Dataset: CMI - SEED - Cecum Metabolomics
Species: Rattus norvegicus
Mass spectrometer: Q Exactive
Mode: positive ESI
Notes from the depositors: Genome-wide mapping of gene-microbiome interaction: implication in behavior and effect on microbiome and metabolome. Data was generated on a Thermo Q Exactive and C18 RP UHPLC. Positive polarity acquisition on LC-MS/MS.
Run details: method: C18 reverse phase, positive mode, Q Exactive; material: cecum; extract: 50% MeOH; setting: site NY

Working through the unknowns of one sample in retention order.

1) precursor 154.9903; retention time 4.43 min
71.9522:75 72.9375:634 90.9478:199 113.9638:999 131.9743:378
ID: Reads as inorganic or metal-containing ion.

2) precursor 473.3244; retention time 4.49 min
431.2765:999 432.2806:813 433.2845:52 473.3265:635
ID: Precursor loses C3H6 to 431.2765. [M+Na]+ of C27H46O5; a weak lead is CC(C)OC(=O)CCC(C)C1CCC2C3C(O)CC4CC(O)CCC4(C)C3CC(O)C12C or something close to it.
Ranked candidates for C27H46O5 [M+Na]+: CC(C)OC(=O)CCC(C)C1CCC2C3C(O)CC4CC(O)CCC4(C)C3CC(O)C12C 0.21; CC(C)OC(=O)CCC(C)C1CCC2C3C(O)C(O)C4CC(O)CCC4(C)C3CCC12C 0.20; CC(C)OC1CC2CC(O)CCC2(C)C2CC(O)C3(C)C(C(C)CCC(=O)O)CCC3C12 0.04; other 0.55

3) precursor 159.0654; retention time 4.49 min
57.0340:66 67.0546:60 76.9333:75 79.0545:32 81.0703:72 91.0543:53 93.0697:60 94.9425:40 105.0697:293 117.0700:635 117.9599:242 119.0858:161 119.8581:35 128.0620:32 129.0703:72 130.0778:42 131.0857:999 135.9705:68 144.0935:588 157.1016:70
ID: Reads as inorganic or metal-containing ion. This scan alone may not settle the call.

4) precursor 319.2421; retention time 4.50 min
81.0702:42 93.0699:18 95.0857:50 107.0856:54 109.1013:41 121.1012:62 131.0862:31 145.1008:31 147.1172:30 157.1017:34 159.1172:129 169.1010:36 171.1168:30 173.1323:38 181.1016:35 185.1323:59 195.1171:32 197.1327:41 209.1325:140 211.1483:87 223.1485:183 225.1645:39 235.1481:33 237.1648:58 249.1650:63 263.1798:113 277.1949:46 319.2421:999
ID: Precursor loses C3H6 to 277.1949, C4H8 to 263.1798. Fragment formulas: 263.1798 C20H23+, 223.1485 C17H19+, 211.1483 C16H19+, 209.1325 C16H17+, 159.1172 C12H15+, 121.1012 C9H13+. Tentative composition C24H31+.

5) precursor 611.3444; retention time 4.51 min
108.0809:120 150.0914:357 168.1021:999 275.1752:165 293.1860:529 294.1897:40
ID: Tentative composition C33H47N4O7+. Likely class: Tetrapyrroles and derivatives. This scan alone may not settle the call.

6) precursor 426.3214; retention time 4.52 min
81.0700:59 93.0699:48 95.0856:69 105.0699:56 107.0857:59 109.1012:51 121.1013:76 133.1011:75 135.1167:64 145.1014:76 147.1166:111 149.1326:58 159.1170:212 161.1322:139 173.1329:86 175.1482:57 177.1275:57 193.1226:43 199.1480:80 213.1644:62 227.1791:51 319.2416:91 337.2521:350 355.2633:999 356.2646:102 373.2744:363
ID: Fragment formulas: 373.2744 C24H37O3+, 355.2633 C24H35O2+, 337.2521 C24H33O+, 159.1170 C12H15+. Likely Muricholic acid, CC(CCC(=O)O)C1CCC2C3C(O)C(O)C4CC(O)CCC4(C)C3CCC12C (C24H40O5, [M+NH4]+). Likely class: Steroids and steroid derivatives.
Ranked candidates for C24H40O5 [M+NH4]+: Muricholic acid, CC(CCC(=O)O)C1CCC2C3C(O)C(O)C4CC(O)CCC4(C)C3CCC12C 0.73; CC(CCC(=O)O)C1CCC2C3C(O)CC4CC(O)CCC4(C)C3C(O)CC12C 0.05; other 0.22

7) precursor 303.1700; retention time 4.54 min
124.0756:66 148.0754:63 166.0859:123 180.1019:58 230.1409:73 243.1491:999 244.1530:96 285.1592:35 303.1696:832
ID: Precursor loses C2H4O2 to 243.1491. Main product ions: 243.1491 C15H19N2O+, 166.0859 C9H12NO2+. [M+H]+ of C17H22N2O3; a weak lead is CCC1=C(C)C(=O)NC1=Cc1[nH]c(C)c(CCC(=O)O)c1C or something close to it. Likely class: Tetrapyrroles and derivatives.
Ranked candidates for C17H22N2O3 [M+H]+: CCC1=C(C)C(=O)NC1=Cc1[nH]c(C)c(CCC(=O)O)c1C 0.29; CCC1=C(CC)C(=Cc2[nH]cc(CCC(=O)O)c2C)NC1=O 0.05; CCC1=C(C)C(=O)NC1=Cc1cc(C)c(CCCC(=O)O)[nH]1 0.04; other 0.62

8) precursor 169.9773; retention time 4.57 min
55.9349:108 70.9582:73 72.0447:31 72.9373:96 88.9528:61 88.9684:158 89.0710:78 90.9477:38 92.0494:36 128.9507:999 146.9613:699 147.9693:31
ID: Reads as inorganic or metal-containing ion.

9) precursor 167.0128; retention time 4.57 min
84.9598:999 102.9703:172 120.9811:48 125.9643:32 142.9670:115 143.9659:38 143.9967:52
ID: Reads as inorganic or metal-containing ion.

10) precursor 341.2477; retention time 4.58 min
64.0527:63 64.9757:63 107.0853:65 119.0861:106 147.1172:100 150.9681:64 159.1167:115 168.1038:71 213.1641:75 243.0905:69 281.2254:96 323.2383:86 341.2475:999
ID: Precursor loses H2O to 323.2383. Fragments: 159.1167 C12H15+, 147.1172 C11H15+, 119.0861 C9H11+. C23H33O2+; most likely C23H32O2 as [M+H]+. No structure assigned.
Ranked candidates for C23H32O2 [M+H]+: CC=C1CCC2C(=C1C)CC1C2CC=C2CC(OC(C)=O)CCC21C 0.28; C=C1CC2(C)CCC3C(CC=C4CC(OC(C)=O)CCC43C)C2C1=C 0.20; C#CC1CCC2C3C(OC(C)=O)C=C4CCCCC4(C)C3CCC12C 0.10; other 0.42

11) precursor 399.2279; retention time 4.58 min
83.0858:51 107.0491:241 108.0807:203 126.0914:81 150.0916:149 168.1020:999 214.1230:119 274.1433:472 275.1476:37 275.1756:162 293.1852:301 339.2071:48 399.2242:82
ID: Fragment formulas: 274.1433 C16H20NO3+, 168.1020 C9H14NO2+. C23H31N2O4+; most likely C23H30N2O4 as [M+H]+. No structure assigned.

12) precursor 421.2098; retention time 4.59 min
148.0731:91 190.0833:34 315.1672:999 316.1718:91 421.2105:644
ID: Peaks explained: 315.1672 C16H24N2NaO3+, 148.0731 C7H11NNaO+. C23H30N2NaO4+; most likely C23H30N2O4 as [M+Na]+. No structure assigned.

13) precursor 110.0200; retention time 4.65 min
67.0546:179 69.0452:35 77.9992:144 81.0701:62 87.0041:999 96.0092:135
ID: Unknown.

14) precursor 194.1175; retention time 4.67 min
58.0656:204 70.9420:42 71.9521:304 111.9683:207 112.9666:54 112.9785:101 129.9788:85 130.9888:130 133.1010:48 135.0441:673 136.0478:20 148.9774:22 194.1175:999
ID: Precursor loses C3H9N to 135.0441. Peaks explained: 135.0441 C8H7O2+, 133.1010 C10H13+, 58.0656 C3H8N+. C11H16NO2+; most likely C11H16NO2 as [M]+. No structure assigned.
Ranked candidates for C11H16NO2 [M]+: (4-carboxyphenyl)methyl-trimethylazanium, C[N+](C)(C)Cc1ccc(C(=O)O)cc1 0.48; (3-carboxyphenyl)methyl-trimethylazanium, C[N+](C)(C)Cc1cccc(C(=O)O)c1 0.03; other 0.49

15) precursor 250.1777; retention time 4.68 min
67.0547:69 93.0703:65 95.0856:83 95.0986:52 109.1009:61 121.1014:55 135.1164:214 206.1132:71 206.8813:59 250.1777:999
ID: C13H25NNaO2+; most likely C13H25NO2 as [M+Na]+. No structure assigned. This ion alone may not settle the call.

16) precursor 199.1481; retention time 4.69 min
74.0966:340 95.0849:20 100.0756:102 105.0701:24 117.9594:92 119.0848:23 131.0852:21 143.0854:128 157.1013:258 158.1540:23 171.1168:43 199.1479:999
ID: Precursor loses C2H4 to 171.1168, C3H6 to 157.1013, C4H8 to 143.0854. Tentative composition C15H19+.

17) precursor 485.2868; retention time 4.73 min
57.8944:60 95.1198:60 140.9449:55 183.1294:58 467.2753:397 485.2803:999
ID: Precursor loses H2O to 467.2753. Formula candidates: C22H46O9P+ (55% of fragment height). Top candidate: [M+H]+ of C22H45O9P.

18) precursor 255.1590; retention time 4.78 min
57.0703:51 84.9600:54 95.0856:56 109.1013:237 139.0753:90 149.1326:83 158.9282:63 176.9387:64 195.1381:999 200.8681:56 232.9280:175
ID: Precursor loses C2H4O2 to 195.1381, C6H10O4 to 109.1013. Fragment formulas: 195.1381 C12H19O2+, 149.1326 C11H17+, 139.0753 C8H11O2+, 109.1013 C8H13+. C14H23O4+; most likely C14H22O4 as [M+H]+. No structure assigned.

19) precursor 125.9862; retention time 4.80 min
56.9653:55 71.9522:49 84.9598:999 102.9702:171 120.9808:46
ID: Reads as calcium adduct ion (CaC3H4NO2+).
